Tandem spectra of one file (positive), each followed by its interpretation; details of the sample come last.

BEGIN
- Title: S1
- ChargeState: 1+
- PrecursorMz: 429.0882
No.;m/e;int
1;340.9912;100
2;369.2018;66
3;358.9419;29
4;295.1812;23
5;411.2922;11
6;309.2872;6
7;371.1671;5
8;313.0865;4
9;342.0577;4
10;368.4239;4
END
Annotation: Reads as siloxane background ion. A better scan would help confirm this. Retention 9.7 min.

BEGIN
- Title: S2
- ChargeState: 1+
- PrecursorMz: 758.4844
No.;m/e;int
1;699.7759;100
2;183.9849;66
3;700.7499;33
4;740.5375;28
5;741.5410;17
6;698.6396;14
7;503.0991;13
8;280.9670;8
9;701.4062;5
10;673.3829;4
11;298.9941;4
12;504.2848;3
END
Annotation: Ion formula probably C44H64N5O6+. This ion alone may not settle the call. Retention 10.9 min.

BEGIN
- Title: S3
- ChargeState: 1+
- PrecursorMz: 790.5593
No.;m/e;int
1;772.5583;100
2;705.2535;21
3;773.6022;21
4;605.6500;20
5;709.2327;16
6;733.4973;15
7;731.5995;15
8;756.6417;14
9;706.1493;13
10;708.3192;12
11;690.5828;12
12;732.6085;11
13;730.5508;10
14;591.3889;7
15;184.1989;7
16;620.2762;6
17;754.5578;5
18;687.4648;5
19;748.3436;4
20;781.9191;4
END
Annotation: Ion formula probably C42H81NO10P+. A better scan would help confirm this. Retention 12.7 min.

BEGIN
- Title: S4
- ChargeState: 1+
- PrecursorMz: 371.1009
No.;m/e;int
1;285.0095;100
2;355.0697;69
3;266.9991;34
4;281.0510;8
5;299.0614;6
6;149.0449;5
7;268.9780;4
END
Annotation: Reads as siloxane background ion. A better scan would help confirm this. Retention 11.3 min.

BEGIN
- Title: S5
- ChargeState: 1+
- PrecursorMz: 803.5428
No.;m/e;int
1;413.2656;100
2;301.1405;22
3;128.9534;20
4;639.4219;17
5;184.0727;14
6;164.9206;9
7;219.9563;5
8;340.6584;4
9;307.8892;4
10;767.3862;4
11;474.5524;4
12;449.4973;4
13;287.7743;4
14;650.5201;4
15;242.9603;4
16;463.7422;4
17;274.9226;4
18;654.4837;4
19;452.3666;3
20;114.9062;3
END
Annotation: Ion formula probably C48H76NaO8+. Retention 11.9 min.
Fragment ions: 184.0727: C9H12O4+•; 301.1405: C16H22NaO4+; 413.2656: C24H38NaO4+

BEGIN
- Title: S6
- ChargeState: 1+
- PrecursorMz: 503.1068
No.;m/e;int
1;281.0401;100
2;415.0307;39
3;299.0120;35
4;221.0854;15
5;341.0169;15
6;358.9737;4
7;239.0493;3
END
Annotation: Reads as siloxane background ion. Retention 11.3 min.

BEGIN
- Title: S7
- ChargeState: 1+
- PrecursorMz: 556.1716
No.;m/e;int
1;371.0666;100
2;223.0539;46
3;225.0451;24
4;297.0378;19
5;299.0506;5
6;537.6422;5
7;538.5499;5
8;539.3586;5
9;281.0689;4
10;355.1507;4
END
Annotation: Reads as siloxane background ion. A better scan would help confirm this. Retention 11.4 min.

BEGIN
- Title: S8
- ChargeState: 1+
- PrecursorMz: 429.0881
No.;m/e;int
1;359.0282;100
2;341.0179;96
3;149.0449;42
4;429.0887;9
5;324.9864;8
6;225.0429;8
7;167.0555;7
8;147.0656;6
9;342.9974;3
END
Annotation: Reads as siloxane background ion. Retention 10.4 min.

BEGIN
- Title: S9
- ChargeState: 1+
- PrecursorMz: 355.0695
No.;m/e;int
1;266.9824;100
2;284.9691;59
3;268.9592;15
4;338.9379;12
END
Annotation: Reads as siloxane background ion. A better scan would help confirm this. Retention 10.3 min.

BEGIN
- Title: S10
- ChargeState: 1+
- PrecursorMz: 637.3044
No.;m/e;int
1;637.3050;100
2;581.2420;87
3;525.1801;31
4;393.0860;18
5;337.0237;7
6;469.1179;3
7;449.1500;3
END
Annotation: [M+H]+ of C33H50O8P2; best candidate, uncertain: CC(C)(C)c1ccc(OP2(=O)OCC3(CO2)COP(=O)(Oc2ccc(C(C)(C)C)cc2C(C)(C)C)OC3)c(C(C)(C)C)c1. A better scan would help confirm this. Retention 9.9 min.
Fragment ions: 337.0237: C11H15O8P2+; 393.0860: C15H23O8P2+; 525.1801: C25H35O8P2+; 581.2420: C29H43O8P2+ (C4H8 lost); 637.3050: precursor
Chance of each structure for C33H50O8P2 [M+H]+: CC(C)(C)c1ccc(OP2(=O)OCC3(CO2)COP(=O)(Oc2ccc(C(C)(C)C)cc2C(C)(C)C)OC3)c(C(C)(C)C)c1, p=57%; other, p=43%

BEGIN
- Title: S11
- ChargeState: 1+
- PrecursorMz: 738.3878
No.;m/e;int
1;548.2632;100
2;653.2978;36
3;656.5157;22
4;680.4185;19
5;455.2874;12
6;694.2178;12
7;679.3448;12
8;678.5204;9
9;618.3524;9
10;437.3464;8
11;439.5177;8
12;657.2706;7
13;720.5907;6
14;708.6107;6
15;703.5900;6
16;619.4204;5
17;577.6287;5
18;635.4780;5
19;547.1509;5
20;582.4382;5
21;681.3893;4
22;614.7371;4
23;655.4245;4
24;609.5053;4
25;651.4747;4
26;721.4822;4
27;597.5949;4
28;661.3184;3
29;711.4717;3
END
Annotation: [M+K]+ of C42H57N3O6; best candidate, uncertain: Antioxidant TH-1790, Cc1cc(C(C)(C)C)c(O)c(C)c1Cn1c(=O)n(Cc2c(C)cc(C(C)(C)C)c(O)c2C)c(=O)n(Cc2c(C)cc(C(C)(C)C)c(O)c2C)c1=O. This ion alone may not settle the call. Retention 10.8 min.
Fragment ions: 455.2874: C22H44KN2O5+; 548.2632: C30H41KN2O5+•; 653.2978: C37H46KN2O6+ (C5H11N lost); 681.3893: C42H53N2O6+ (H4KN lost)

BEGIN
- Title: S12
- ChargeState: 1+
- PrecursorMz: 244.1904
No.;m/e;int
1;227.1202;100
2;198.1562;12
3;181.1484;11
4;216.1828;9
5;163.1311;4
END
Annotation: Ion formula C13H26NO3+; adduct and structure open. A better scan would help confirm this. Some main peaks are unassigned, so the spectrum may be mixed. Retention 10.5 min.

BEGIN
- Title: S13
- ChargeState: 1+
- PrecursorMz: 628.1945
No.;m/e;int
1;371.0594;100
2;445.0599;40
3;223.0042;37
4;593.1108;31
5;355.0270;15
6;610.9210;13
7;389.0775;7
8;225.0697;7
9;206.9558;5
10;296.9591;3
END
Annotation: Reads as siloxane background ion. A better scan would help confirm this. Retention 10.2 min.

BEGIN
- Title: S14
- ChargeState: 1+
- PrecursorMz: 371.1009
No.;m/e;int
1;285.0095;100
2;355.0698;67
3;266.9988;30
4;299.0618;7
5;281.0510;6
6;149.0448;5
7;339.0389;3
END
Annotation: Reads as siloxane background ion. A better scan would help confirm this. Retention 10.3 min.

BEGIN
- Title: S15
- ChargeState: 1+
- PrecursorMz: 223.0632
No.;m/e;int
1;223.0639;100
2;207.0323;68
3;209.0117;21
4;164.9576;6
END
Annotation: Reads as siloxane background ion. Retention 10.3 min.

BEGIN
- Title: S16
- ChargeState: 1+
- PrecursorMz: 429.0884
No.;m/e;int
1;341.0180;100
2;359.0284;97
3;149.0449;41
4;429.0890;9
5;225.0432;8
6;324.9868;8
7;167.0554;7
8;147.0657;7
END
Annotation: Reads as siloxane background ion. Retention 12.1 min.

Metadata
MS platform: LTQ Velos ETD
Run type: pooled QC
Method: LC-MS/MS lipidomics positive mode
Data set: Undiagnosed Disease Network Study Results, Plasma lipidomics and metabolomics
